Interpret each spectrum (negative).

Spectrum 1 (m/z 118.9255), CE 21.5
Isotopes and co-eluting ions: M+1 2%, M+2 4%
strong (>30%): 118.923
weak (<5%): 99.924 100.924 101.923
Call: Likely inorganic or metal-containing ion. RT 5.9 min.

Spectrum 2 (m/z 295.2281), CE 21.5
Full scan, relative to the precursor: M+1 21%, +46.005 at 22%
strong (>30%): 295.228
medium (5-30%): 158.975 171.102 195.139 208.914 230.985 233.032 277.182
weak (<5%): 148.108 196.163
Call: Ion C18H31O3-, likely [M-H]- of C18H32O3; structure open. RT 6.0 min.

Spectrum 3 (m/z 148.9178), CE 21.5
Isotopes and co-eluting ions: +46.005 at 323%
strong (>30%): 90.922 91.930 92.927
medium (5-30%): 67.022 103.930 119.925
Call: Likely inorganic or metal-containing ion. RT 6.0 min.

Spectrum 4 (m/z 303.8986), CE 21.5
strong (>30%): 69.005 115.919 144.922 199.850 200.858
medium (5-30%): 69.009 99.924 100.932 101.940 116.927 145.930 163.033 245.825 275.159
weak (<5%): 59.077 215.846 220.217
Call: Likely inorganic or metal-containing ion. RT 6.0 min.

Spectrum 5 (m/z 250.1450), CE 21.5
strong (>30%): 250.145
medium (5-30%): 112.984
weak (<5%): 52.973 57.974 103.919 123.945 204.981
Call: Likely inorganic or metal-containing ion. A better scan would help confirm this. The spectrum may be mixed. RT 6.1 min.

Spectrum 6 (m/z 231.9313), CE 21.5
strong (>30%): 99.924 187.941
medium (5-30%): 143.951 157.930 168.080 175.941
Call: Likely inorganic or metal-containing ion. The spectrum may be mixed. RT 5.9 min.

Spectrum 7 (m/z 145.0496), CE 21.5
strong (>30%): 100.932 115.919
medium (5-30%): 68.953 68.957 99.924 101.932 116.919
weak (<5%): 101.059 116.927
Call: Likely inorganic or metal-containing ion. The spectrum may be mixed. RT 6.0 min.

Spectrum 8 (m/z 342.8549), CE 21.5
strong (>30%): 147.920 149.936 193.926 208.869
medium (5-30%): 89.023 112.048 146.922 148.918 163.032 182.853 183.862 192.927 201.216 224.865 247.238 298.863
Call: Likely inorganic or metal-containing ion. RT 6.0 min.

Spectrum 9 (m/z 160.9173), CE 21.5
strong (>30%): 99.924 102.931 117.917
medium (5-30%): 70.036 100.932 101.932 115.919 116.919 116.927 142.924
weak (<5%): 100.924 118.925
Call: Likely inorganic or metal-containing ion. The spectrum may be mixed. RT 5.9 min.

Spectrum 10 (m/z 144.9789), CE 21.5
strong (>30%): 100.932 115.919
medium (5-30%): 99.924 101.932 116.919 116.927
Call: Likely inorganic or metal-containing ion. The spectrum may be mixed. RT 6.0 min.

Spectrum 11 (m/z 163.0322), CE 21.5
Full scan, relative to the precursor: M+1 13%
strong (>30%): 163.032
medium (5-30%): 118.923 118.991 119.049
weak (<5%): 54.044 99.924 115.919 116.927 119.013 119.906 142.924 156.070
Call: Likely inorganic or metal-containing ion. RT 6.0 min.

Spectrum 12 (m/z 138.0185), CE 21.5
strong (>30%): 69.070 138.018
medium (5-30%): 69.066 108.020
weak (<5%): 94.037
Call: Likely inorganic or metal-containing ion. A better scan would help confirm this. RT 5.9 min.

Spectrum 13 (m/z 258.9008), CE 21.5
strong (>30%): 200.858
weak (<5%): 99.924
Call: Likely inorganic or metal-containing ion. A better scan would help confirm this. RT 5.9 min.

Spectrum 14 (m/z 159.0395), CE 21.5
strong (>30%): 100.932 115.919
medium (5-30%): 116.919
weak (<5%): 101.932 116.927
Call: Likely inorganic or metal-containing ion. The spectrum may be mixed. RT 6.0 min.

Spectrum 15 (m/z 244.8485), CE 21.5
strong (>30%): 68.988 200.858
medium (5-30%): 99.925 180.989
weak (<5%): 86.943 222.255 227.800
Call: Likely inorganic or metal-containing ion. A better scan would help confirm this. RT 5.9 min.

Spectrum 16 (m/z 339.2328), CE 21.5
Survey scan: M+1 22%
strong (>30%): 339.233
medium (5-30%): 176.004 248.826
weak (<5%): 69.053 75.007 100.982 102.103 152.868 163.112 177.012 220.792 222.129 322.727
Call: Composition C23H31O2-; not identified further. RT 5.9 min.

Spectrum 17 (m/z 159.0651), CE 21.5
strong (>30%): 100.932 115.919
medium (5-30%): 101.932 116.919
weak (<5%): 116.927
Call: Likely inorganic or metal-containing ion. The spectrum may be mixed. RT 5.9 min.

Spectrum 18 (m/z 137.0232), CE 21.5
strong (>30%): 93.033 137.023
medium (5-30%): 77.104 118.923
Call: Likely inorganic or metal-containing ion. A better scan would help confirm this. The spectrum may be mixed. RT 5.9 min.

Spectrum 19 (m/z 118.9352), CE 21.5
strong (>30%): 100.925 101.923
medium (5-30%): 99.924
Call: Likely inorganic or metal-containing ion. A better scan would help confirm this. The spectrum may be mixed. RT 6.1 min.

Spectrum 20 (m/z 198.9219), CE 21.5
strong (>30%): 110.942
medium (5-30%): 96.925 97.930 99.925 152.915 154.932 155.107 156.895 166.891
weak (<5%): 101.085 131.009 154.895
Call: Likely inorganic or metal-containing ion. The spectrum may be mixed. RT 6.0 min.

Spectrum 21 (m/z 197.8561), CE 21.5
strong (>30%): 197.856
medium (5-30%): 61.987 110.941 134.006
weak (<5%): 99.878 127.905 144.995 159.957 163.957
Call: Likely inorganic or metal-containing ion. The spectrum may be mixed. RT 5.8 min.

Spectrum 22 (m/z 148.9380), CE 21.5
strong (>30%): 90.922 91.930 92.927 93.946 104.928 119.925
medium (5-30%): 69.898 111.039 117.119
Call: Likely inorganic or metal-containing ion. The spectrum may be mixed. RT 6.0 min.

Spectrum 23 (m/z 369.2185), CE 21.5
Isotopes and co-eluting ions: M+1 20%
strong (>30%): 90.977 99.924 233.166 [C14H21N2O-] 280.978 295.181 [C19H23N2O-]
medium (5-30%): 50.983
Call: Best ion formula, uncertain: C22H29N2O3-. A better scan would help confirm this. RT 6.1 min.

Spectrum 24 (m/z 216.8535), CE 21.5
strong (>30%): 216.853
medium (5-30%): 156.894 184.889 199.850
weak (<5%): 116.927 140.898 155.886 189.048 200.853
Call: Likely inorganic or metal-containing ion. RT 6.0 min.

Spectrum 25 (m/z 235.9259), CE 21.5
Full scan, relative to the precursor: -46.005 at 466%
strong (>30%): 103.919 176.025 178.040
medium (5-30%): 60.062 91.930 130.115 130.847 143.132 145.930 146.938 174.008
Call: Likely inorganic or metal-containing ion. RT 6.1 min.

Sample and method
Species: Solanum lycopersicum
MS platform: Thermo Q Exactive Plus Orbitrap
Preparation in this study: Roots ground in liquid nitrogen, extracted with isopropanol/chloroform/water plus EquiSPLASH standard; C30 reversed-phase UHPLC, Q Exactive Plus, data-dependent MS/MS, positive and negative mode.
Sample: material: roots; strain: Moneymaker; treatment: control (no waterlogging); method: C30 reversed phase, negative mode; extract: isopropanol/chloroform/methanol lipid extraction
Dataset: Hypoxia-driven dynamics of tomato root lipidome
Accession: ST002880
